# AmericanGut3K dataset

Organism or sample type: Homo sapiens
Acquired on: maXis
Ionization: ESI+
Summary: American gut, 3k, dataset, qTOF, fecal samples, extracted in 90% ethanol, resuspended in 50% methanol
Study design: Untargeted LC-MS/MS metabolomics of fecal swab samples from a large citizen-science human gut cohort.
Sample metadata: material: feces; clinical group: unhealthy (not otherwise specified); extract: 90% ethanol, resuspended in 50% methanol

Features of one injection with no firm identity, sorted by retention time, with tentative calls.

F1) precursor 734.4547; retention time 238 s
89.060 <16%> <C4H9O2+>
133.085 <16%> <C6H13O3+>
177.113 <4%>
215.127 <71%> <C11H19O4+>
216.127 <10%>
241.145 <5%>
245.191 <4%> <C17H25O+>
259.151 <7%>
265.172 <5%>
303.179 <10%> <C15H27O6+>
329.199 <6%>
347.207 <6%> <C17H31O7+>
717.441 <7%>
734.452 <100%> <C33H68NO16+ precursor>
Which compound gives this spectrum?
Likely formula C33H64O16 ([M+NH4]+, ion C33H68NO16+). A better scan would help confirm this. (p = 0.88).
Candidates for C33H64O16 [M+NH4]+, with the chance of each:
O=C(O)CCCCCCCC(=O)OCCOCCOCCOCCOCCOCCOCCOCCOCCOCCOCCOCCO (in silico): 0.16
something else: 0.84

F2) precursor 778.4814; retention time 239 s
89.061 <8%>
133.088 <14%>
177.111 <6%>
179.139 <5%>
215.128 <43%> <C11H19O4+>
216.135 <10%>
286.182 <5%>
295.699 <5%>
303.179 <12%> <C15H27O6+>
347.205 <12%> <C17H31O7+>
595.353 <9%>
743.424 <5%>
761.448 <6%> <C35H69O17+ (NH3 lost)>
778.478 <100%> <C35H72NO17+ precursor>
Annotation?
The ion is C35H72NO17+. A better scan would help confirm this. (p = 0.93)

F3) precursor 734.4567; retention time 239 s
89.059 <16%> <C4H9O2+>
125.096 <11%> <C8H13O+>
133.090 <9%>
195.130 <7%>
215.128 <100%> <C11H19O4+>
216.131 <8%>
259.156 <10%>
303.181 <14%> <C15H27O6+>
363.190 <6%>
496.359 <7%>
507.204 <8%>
551.305 <7%>
717.423 <13%> <C33H65O16+ (NH3 lost)>
734.449 <86%> <C33H68NO16+ precursor>
What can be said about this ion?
Likely formula C33H64O16 ([M+NH4]+, ion C33H68NO16+). A better scan would help confirm this. (p = 0.86).
Candidates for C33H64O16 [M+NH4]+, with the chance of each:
O=C(O)CCCCCCCC(=O)OCCOCCOCCOCCOCCOCCOCCOCCOCCOCCOCCOCCO (in silico): 0.16
something else: 0.84

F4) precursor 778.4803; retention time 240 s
89.060 <11%> <C4H9O2+>
177.112 <5%>
215.129 <50%> <C14H17NO+•>
216.133 <18%>
259.151 <14%>
303.180 <14%> <C15H27O6+>
348.217 <4%> <C20H30NO4+>
508.288 <5%>
525.486 <4%> <C33H65O4+>
603.610 <4%>
620.709 <4%>
761.462 <11%>
775.466 <5%>
778.482 <100%> <C35H72NO17+ precursor>
What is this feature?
The ion is C35H72NO17+. A better scan would help confirm this. (p = 0.97)

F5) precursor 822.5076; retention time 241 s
89.065 <16%>
115.058 <10%>
131.065 <11%>
133.087 <23%>
179.140 <14%>
215.128 <90%> <C11H19O4+>
216.142 <11%>
259.156 <32%> <C16H21NO2+•>
287.163 <11%> <C18H23O3+>
303.181 <17%>
347.202 <22%> <C24H27O2+>
699.441 <11%>
704.213 <15%>
822.504 <100%> <C37H76NO18+ precursor>
What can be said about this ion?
Tentative composition C37H76NO18+. A better scan would help confirm this. (p = 0.89)

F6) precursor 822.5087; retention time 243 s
89.058 <15%>
133.084 <30%>
215.127 <100%> <C11H19O4+>
216.132 <10%>
259.152 <11%>
285.172 <16%> <C18H23NO2+•>
303.173 <13%> <C22H23O+>
347.204 <12%> <C17H31O7+>
392.674 <14%>
545.025 <9%>
613.349 <10%>
819.004 <12%>
819.459 <12%>
822.508 <67%> <C37H76NO18+ precursor>
Identity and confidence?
Likely formula C37H72O18 ([M+NH4]+, ion C37H76NO18+). A better scan would help confirm this. (p = 0.85).
Candidates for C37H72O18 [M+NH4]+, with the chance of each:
O=C(O)CCCCCCCC(=O)OCCOCCOCCOCCOCCOCCOCCOCCOCCOCCOCCOCCOCCOCCO (in silico): 0.16
something else: 0.84

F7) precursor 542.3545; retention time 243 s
87.043 <14%>
89.058 <28%>
115.075 <17%> <C6H11O2+>
133.084 <61%>
146.093 <11%>
155.086 <11%> <C12H11+>
177.114 <28%>
199.131 <100%> <C11H19O3+>
229.144 <16%> <C12H21O4+>
265.157 <17%> <C19H21O+>
335.223 <10%>
375.240 <10%>
415.259 <14%>
520.957 <10%>
Annotation?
Tentative composition C25H52NO11+. A better scan would help confirm this. (p = 0.81)

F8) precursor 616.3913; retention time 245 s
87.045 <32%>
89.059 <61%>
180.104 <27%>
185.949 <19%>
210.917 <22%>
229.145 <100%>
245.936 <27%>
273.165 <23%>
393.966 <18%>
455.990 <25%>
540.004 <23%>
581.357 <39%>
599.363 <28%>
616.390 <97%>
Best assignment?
Tentative composition C28H58NO13+. A better scan would help confirm this.

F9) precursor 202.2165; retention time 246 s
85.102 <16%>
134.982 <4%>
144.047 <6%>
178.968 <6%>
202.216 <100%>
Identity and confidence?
The ion is C12H28NO+. A better scan would help confirm this.

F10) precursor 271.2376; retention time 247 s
86.097 <21%> <C5H12N+ (C10H19NO2 lost)>
122.105 <5%>
128.106 <19%> <C7H14NO+ (C8H17NO lost)>
137.875 <4%>
142.997 <4%>
145.133 <74%> <C7H17N2O+ (C8H14O lost)>
171.119 <4%>
195.025 <4%>
201.128 <5%>
212.201 <10%> <C13H26NO+ (C2H5NO lost)>
224.135 <5%>
235.170 <4%>
236.127 <4%>
271.238 <100%> <C15H31N2O2+ precursor>
Best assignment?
Tentative composition C15H31N2O2+. A better scan would help confirm this. (p = 0.61)

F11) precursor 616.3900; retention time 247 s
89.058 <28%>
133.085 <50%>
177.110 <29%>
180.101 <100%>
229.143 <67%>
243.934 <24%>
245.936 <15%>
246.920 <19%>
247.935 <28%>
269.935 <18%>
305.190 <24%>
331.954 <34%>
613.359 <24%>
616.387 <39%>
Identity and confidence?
Tentative composition C28H58NO13+.

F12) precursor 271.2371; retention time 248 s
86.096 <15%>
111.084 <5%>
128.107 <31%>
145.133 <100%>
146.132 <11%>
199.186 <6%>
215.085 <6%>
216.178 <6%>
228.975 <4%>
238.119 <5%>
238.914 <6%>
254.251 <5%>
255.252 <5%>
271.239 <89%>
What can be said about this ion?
By mass alone: 128.107 C7H14NO+, 86.096 C5H12N+. Ranked ion formulas (unconfirmed): C15H31N2O2+ 0.20.

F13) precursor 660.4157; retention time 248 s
89.061 <13%>
133.085 <16%> <C6H13O3+>
211.134 <21%> <C12H19O3+>
229.141 <84%> <C12H21O4+>
230.145 <16%>
316.178 <13%>
317.196 <13%> <C16H29O6+>
361.226 <13%> <C21H31NO4+•>
494.311 <11%>
625.387 <11%>
643.388 <15%> <C30H59O14+ (NH3 lost)>
644.384 <22%> <C29H58NO14+ (CH4 lost)>
657.893 <12%>
660.420 <100%> <C30H62NO14+ precursor>
What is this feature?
Tentative composition C30H62NO14+. A better scan would help confirm this. (p = 0.75)

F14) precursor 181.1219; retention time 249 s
125.059 <8%> <C7H9O2+ (C4H8 lost)>
130.077 <9%> <C10H10+•>
135.118 <10%>
137.131 <5%>
159.964 <6%>
163.110 <15%> <C11H15O+ (H2O lost)>
181.122 <100%> <C11H17O2+ precursor>
Annotation?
[M+H]+ of C11H16O2; best candidate, uncertain: Dihydroactinidiolide, CC1(C)CCCC2(C)OC(=O)C=C12. (p = 0.61).
Candidates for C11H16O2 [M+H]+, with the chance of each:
Dihydroactinidiolide, CC1(C)CCCC2(C)OC(=O)C=C12: 0.61
4a-methyl-3-methylidene-4,5,6,7,8,8a-hexahydrochromen-2-one, C=C1CC2(C)CCCCC2OC1=O: 0.07
5-ethenyl-5-methyl-3-(2-methylprop-1-enyl)oxolan-2-one, C=CC1(C)CC(C=C(C)C)C(=O)O1: 0.03
something else: 0.29

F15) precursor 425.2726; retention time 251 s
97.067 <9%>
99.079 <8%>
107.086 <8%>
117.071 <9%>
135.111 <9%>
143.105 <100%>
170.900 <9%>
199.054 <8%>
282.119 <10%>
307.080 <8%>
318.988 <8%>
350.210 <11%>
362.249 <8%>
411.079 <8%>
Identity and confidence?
Tentative composition C20H41O9+. A better scan would help confirm this. Much of the strong signal is not assigned to this ion.
